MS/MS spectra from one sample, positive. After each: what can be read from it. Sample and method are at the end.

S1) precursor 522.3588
strong (>30%): 104.1066 [C5H14NO+] 184.0744 522.3582 [C26H53NO7P+ precursor]
weak (<5%): 86.0964 [C5H12N+] 125.0018 258.1129 339.2906 [C21H39O3+] 341.3102 504.3438 [C26H51NO6P+] 520.3028 520.3570
Result: Tentative composition C26H53NO7P+. This scan alone may not settle the call. Retention 381 s.

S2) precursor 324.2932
strong (>30%): 324.2906 [C20H38NO2+ precursor]
medium (5-30%): 95.0865 [C7H11+] 109.1008 [C8H13+] 115.9768 125.0985 127.1182 137.1398 149.1327 [C11H17+] 151.1529 153.1362 167.1453 170.1886 [C11H24N+] 171.1354 173.1388 175.1455 191.1782 [C14H23+] 195.1645 247.2424 [C18H31+] 265.2551 [C18H33O+] 266.2618 283.2631 [C18H35O2+] 283.7678 284.2631 306.2813 [C20H36NO+] 307.2653 [C20H35O2+]
weak (<5%): 77.0039 97.0949 121.0905 123.1278 135.0017 143.1069 [C8H15O2+] 199.1710 [C12H23O2+] 231.0922 282.0979 301.1718 306.1014
Result: Tentative composition C20H38NO2+. This scan alone may not settle the call. Retention 382 s.

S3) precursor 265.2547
strong (>30%): 247.2444 [C18H31+] 265.2542 [C18H33O+ precursor]
medium (5-30%): 81.0693 [C6H9+] 83.0855 [C6H11+] 93.0690 [C7H9+] 95.0852 [C7H11+] 97.1010 [C7H13+] 109.1021 [C8H13+] 111.1181 [C8H15+] 121.1021 [C9H13+] 123.1161 [C9H15+] 135.1174 [C10H15+] 149.1344 [C11H17+] 177.1655 [C13H21+] 248.2479
weak (<5%): 79.0534 [C6H7+] 84.0858 85.1017 [C6H13+] 97.0642 [C6H9O+] 99.0786 [C6H11O+] 107.0857 [C8H11+] 111.0787 [C7H11O+] 125.0944 [C8H13O+] 125.1322 [C9H17+] 137.1327 [C10H17+] 151.1499 [C11H19+] 153.1283 [C10H17O+] 163.1503 165.1655 [C12H21+] 191.1790 [C14H23+]
Result: Tentative composition C18H33O+. This scan alone may not settle the call. Retention 380 s.

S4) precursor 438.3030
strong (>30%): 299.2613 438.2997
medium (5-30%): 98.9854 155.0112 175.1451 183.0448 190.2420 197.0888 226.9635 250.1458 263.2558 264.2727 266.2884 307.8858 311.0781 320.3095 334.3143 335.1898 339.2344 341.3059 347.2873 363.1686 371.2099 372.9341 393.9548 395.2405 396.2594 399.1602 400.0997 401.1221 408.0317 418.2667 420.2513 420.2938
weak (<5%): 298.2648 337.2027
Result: Tentative composition C21H45NO6P+. This scan alone may not settle the call. Retention 375 s.

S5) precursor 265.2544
strong (>30%): 247.2588 265.2541 [C18H33O+ precursor]
medium (5-30%): 79.0526 [C6H7+] 81.0702 [C6H9+] 85.1017 [C6H13+] 93.0704 [C7H9+] 95.0846 [C7H11+] 97.0693 97.1004 [C7H13+] 99.0813 [C6H11O+] 107.0866 [C8H11+] 111.1009 111.1179 [C8H15+] 115.1111 [C7H15O+] 121.1000 [C9H13+] 123.1165 [C9H15+] 135.0943 135.1162 [C10H15+] 148.0867 157.1577 [C10H21O+] 163.1520 177.1631 [C13H21+] 179.1760 191.1774 [C14H23+] 192.1796 223.1139 230.1415 231.1460 247.2040 248.2463 259.1239
weak (<5%): 113.0932 137.1304 165.0539
Result: Tentative composition C18H33O+. Retention 378 s.

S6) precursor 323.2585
strong (>30%): 323.2588 [C20H35O3+ precursor]
medium (5-30%): 139.1109 [C9H15O+] 265.2546 [C18H33O+] 283.2663
weak (<5%): 83.0868 [C6H11+] 87.0781 101.0552 111.0761 121.0993 135.1181 [C10H15+] 136.0762 137.1339 [C10H17+] 149.1348 150.1425 166.0782 169.1588 [C11H21O+] 171.1441 177.0954 181.1606 [C12H21O+] 185.1439 191.1818 195.1621 199.1696 [C12H23O2+] 213.1902 222.9867 227.2010 [C14H27O2+] 243.0969 247.2456 265.2029 283.2306 284.2645 284.2922 296.2990 303.2271 318.0102 321.1319
Result: Tentative composition C20H35O3+. Retention 378 s.
Candidates for C20H34O3 [M+H]+, with the chance of each: 3,7-dimethylocta-2,6-dienyl 4-oxodecanoate, CCCCCCC(=O)CCC(=O)OCC=C(C)CCC=C(C)C: 0.10; oxiren-2-yl (Z)-octadec-9-enoate, CCCCCCCCC=CCCCCCCCC(=O)OC1=CO1: 0.08; not listed: 0.82

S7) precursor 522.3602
strong (>30%): 104.1079 [C5H14NO+] 184.0748 522.3546 [C26H53NO7P+ precursor]
medium (5-30%): 83.0237 88.0371 98.9826 [H4O4P+] 124.9999 [C2H6O4P+] 150.9069 185.0804 215.9688 247.2482 250.0434 251.0557 258.1064 263.2439 265.2539 [C18H33O+] 282.2818 [C18H36NO+] 284.2689 339.2260 340.1027 341.2816 [C24H37O+] 359.1544 381.6819 421.2971 442.1411 460.2537 463.2179 473.0378 478.9860 480.1205 501.7976 503.3348 509.4275 519.3238 519.3516 520.3408
Result: Composition C26H53NO7P+; not identified further. Class: Glycerophospholipids. This scan alone may not settle the call. Retention 376 s.

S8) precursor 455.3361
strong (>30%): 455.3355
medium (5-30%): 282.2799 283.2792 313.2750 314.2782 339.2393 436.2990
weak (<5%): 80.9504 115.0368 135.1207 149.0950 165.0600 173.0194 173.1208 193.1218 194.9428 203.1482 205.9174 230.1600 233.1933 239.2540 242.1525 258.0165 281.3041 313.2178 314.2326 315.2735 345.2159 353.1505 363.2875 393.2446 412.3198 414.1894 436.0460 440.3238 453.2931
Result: Tentative composition C24H48NaO6+. This scan alone may not settle the call. Retention 386 s.

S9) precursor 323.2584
strong (>30%): 323.2578 [C18H36NaO3+ precursor]
medium (5-30%): 247.2462 265.2524 283.2656 [C18H35O2+]
weak (<5%): 81.0696 [C6H9+] 85.1001 [C6H13+] 93.0714 [C7H9+] 95.0842 97.0658 [C6H9O+] 97.1001 [C7H13+] 109.1006 111.1161 [C8H15+] 115.0743 [C6H11O2+] 121.1029 [C9H13+] 125.0954 135.1182 [C10H15+] 139.1123 [C9H15O+] 143.1082 [C8H15O2+] 149.1335 [C11H17+] 151.1493 [C11H19+] 153.1298 157.1227 [C9H17O2+] 163.1496 [C12H19+] 167.1440 [C11H19O+] 177.1669 181.1594 [C12H21O+] 185.1575 191.1840 195.1745 [C13H23O+] 209.1871 [C12H26NaO+] 213.1859 [C13H25O2+] 227.2046 265.2004 266.2599 283.2190 284.2639
Result: Tentative composition C18H36NaO3+. Retention 381 s.

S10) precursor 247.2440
strong (>30%): 247.2435 [C18H31+ precursor]
medium (5-30%): 107.0847 [C8H11+] 109.0979 121.1018 [C9H13+] 124.0893 135.1170 [C10H15+] 149.1315 [C11H17+] 150.1363 163.1472 [C12H19+] 177.1654 [C13H21+] 205.1990
weak (<5%): 79.0552 [C6H7+] 81.0693 [C6H9+] 91.0473 95.0848 [C7H11+] 97.1012 [C7H13+] 122.1081 123.1167 [C9H15+] 135.0842 136.1187 151.1456 152.1513 165.0747 165.1435 178.1712 189.1115 189.1659 [C14H21+] 206.2031
Result: Tentative composition C18H31+. Retention 381 s.

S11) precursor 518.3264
strong (>30%): 104.1066 [C5H14NO+] 459.2525 [C21H41NaO7P+] 518.3281
medium (5-30%): 86.0972 [C5H12N+] 146.9824 184.0767 [C12H10NO+] 218.0718 313.2773 358.3033 396.7007 460.2539 496.2039 499.9524
weak (<5%): 87.0995 105.1091 110.0386 111.0676 125.0013 149.1330 [C11H17+] 162.1166 162.9502 255.0590 293.1047 304.0483 350.3832 399.0850 411.0227 456.2449 475.2539 479.5135 496.3367 497.7305 500.3122 [C24H48NNaO6P+] 515.4067 515.8140 516.2820
Result: A weak lead: LPC 16:0, C24H50NO7P, [M+Na]+. Retention 372 s.

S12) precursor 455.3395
strong (>30%): 313.2764 [C19H37O3+] 455.3359 [C24H48NaO6+ precursor]
medium (5-30%): 97.1036 115.0325 163.1109 220.2066 229.2036 282.2719 314.2818 315.2883 [C19H39O3+] 393.2528 394.2446 436.2798 453.2922
weak (<5%): 95.0841 109.1064 129.0891 149.0660 168.1042 173.9592 189.1733 216.0665 224.0025 229.0607 231.1275 234.0210 241.1001 270.9493 282.2493 354.7463 390.1666 395.2436 424.7754 437.2763 453.1831 453.3541
Result: Tentative composition C24H48NaO6+. This scan alone may not settle the call. Retention 384 s.

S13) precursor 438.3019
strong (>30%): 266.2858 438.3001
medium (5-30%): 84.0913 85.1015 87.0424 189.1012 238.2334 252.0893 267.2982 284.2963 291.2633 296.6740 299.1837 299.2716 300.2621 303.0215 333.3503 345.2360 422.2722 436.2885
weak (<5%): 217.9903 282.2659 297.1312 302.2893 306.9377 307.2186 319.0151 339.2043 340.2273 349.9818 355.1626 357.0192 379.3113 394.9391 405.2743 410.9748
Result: Composition C21H45NO6P+; not identified further. This scan alone may not settle the call. Retention 377 s.

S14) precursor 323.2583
strong (>30%): 323.2580 [C18H36NaO3+ precursor]
medium (5-30%): 265.2546 [C18H33O+] 283.2651 [C18H35O2+]
weak (<5%): 83.0857 [C6H11+] 85.1019 [C6H13+] 93.0707 [C7H9+] 95.0864 [C7H11+] 97.1015 [C7H13+] 109.1017 [C8H13+] 111.0796 111.1182 [C8H15+] 113.1337 [C8H17+] 121.1017 [C9H13+] 125.0954 129.0911 [C7H13O2+] 135.1164 [C10H15+] 139.1126 [C9H15O+] 143.1078 [C8H15O2+] 149.1322 [C11H17+] 157.1248 167.1420 171.1409 177.1643 [C13H21+] 181.1613 185.1527 [C11H21O2+] 191.1847 195.1745 [C13H23O+] 199.1719 213.1860 [C13H25O2+] 227.2050 247.2423 266.2583 284.2675
Result: Tentative composition C18H36NaO3+. Retention 380 s.

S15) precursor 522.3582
strong (>30%): 184.0753 522.3583 [C26H53NO7P+ precursor]
medium (5-30%): 104.1073 [C5H14NO+] 504.3442 [C26H51NO6P+]
weak (<5%): 86.0983 [C5H12N+] 105.1122 125.0017 258.1159 339.2929
Result: Tentative composition C26H53NO7P+. This scan alone may not settle the call. Retention 384 s.

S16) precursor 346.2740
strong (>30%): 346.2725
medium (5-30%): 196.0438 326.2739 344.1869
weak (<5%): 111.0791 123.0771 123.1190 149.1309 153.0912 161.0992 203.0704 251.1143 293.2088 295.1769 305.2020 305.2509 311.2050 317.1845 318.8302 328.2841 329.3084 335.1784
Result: Tentative composition C22H36NO2+. This scan alone may not settle the call. Retention 382 s.

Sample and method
Organism: Homo sapiens
Mass spectrometer: impact
Sample metadata: clinical group: healthy; material: feces; method: C18 reverse phase, ESI positive, Maxis Impact HD; extract: ethanol-water (9:1); time: day 6
Title: Malawi Legume Study
